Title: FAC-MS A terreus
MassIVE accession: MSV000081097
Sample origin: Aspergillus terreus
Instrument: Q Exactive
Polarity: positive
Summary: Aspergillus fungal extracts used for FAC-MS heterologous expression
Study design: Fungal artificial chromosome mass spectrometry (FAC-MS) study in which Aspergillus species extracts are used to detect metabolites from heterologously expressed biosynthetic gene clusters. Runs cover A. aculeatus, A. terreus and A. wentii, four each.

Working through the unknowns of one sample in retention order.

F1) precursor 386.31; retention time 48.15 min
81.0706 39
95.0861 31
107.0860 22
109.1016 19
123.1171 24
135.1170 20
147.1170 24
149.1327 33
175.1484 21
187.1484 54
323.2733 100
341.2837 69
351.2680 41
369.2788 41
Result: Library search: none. Formula: undetermined. Fragments with one fitting formula: 149.1327 C11H17+, 147.1170 C11H15+, 135.1170 C10H15+, 123.1171 C9H15+, 109.1016 C8H13+, 107.0860 C8H11+, 95.0861 C7H11+.

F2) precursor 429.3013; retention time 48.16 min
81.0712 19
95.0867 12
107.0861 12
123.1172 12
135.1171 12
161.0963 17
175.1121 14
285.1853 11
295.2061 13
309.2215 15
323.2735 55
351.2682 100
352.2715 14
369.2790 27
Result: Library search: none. Formula: undetermined. Fragments with one fitting formula: 135.1171 C10H15+, 123.1172 C9H15+, 107.0861 C8H11+.

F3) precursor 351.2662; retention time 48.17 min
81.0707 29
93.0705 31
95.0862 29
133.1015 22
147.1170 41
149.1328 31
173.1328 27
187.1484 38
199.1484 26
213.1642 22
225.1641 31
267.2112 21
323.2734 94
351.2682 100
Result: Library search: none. Formula: undetermined. Fragments with one fitting formula: 173.1328 C13H17+, 149.1328 C11H17+, 147.1170 C11H15+, 133.1015 C10H13+, 95.0862 C7H11+, 93.0705 C7H9+.

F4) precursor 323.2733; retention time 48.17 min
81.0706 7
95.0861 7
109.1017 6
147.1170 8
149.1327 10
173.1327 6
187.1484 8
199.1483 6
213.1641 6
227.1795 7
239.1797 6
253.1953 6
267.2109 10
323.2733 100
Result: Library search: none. Formula: undetermined. Fragments with one fitting formula: 173.1327 C13H17+, 149.1327 C11H17+, 147.1170 C11H15+, 109.1017 C8H13+, 95.0861 C7H11+.

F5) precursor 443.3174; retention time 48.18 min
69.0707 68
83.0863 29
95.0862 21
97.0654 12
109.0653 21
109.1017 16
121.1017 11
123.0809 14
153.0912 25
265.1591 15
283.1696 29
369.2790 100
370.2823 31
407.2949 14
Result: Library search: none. Formula: undetermined. Fragments with one fitting formula: 153.0912 C9H13O2+, 123.0809 C8H11O+, 121.1017 C9H13+, 109.1017 C8H13+, 109.0653 C7H9O+, 97.0654 C6H9O+, 95.0862 C7H11+.

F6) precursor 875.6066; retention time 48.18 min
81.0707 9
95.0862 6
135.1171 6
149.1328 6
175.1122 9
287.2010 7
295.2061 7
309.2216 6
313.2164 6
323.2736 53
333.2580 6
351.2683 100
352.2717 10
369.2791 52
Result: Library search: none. Formula: undetermined. Fragments with one fitting formula: 149.1328 C11H17+, 135.1171 C10H15+, 95.0862 C7H11+.

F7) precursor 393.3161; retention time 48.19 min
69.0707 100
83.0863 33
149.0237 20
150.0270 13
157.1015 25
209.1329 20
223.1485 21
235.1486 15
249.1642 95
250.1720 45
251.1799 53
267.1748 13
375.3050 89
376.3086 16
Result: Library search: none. Formula: undetermined. Fragments with one fitting formula: 157.1015 C12H13+.

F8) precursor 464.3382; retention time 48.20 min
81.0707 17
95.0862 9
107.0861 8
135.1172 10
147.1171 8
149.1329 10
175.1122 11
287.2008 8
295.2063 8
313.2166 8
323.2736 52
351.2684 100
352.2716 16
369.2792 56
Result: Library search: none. Formula: undetermined. Fragments with one fitting formula: 149.1329 C11H17+, 147.1171 C11H15+, 135.1172 C10H15+, 107.0861 C8H11+.

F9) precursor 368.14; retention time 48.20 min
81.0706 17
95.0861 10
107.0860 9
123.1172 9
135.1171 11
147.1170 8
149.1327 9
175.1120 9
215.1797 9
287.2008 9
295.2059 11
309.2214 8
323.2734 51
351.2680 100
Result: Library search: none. Formula: undetermined. Fragments with one fitting formula: 149.1327 C11H17+, 147.1170 C11H15+, 135.1171 C10H15+, 123.1172 C9H15+, 107.0860 C8H11+, 95.0861 C7H11+.

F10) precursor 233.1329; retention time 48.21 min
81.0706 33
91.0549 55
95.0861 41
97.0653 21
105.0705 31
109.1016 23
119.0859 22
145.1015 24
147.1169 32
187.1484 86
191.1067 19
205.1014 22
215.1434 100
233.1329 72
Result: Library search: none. Formula: undetermined. Fragments with one fitting formula: 109.1016 C8H13+, 97.0653 C6H9O+, 95.0861 C7H11+.

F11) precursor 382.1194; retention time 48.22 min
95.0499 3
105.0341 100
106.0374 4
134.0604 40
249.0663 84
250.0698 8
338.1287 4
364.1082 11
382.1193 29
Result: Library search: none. Formula: undetermined.

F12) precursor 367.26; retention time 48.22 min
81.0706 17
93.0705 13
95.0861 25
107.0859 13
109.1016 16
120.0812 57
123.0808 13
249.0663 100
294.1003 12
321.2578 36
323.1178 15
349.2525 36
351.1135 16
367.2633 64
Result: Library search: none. Formula: undetermined. Fragments with one fitting formula: 123.0808 C8H11O+, 120.0812 C8H10N+, 109.1016 C8H13+, 107.0859 C8H11+, 95.0861 C7H11+, 93.0705 C7H9+. Commonly read as 120.0812 (phenylalanine immonium), though other structures fit.

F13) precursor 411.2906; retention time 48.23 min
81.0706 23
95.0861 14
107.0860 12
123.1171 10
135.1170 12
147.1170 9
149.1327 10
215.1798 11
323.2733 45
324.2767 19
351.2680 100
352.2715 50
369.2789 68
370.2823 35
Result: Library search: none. Formula: undetermined. Fragments with one fitting formula: 149.1327 C11H17+, 147.1170 C11H15+, 135.1170 C10H15+, 123.1171 C9H15+, 107.0860 C8H11+, 95.0861 C7H11+.

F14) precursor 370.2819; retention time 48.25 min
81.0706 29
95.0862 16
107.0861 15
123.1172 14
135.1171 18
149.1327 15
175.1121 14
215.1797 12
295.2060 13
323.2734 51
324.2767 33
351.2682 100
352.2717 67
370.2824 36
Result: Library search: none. Formula: undetermined. Fragments with one fitting formula: 149.1327 C11H17+, 135.1171 C10H15+, 123.1172 C9H15+, 107.0861 C8H11+, 95.0862 C7H11+.

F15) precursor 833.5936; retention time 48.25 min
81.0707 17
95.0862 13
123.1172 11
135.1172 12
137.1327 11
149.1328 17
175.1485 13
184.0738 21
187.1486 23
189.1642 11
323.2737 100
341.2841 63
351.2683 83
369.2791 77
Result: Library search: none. Formula: undetermined. Fragments with one fitting formula: 149.1328 C11H17+, 137.1327 C10H17+, 135.1172 C10H15+, 123.1172 C9H15+, 95.0862 C7H11+.
